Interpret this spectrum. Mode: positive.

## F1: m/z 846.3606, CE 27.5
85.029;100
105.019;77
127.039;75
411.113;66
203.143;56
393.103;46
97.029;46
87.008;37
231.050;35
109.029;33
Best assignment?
Low-mass fragments fit 127.039 C6H7O3+, 105.019 C3H5O4+, 85.029 C4H5O2+. Formula: undetermined. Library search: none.

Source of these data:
Source given for the study: Selaginella moellendorffii
Mass spectrometer: Q Exactive
Study: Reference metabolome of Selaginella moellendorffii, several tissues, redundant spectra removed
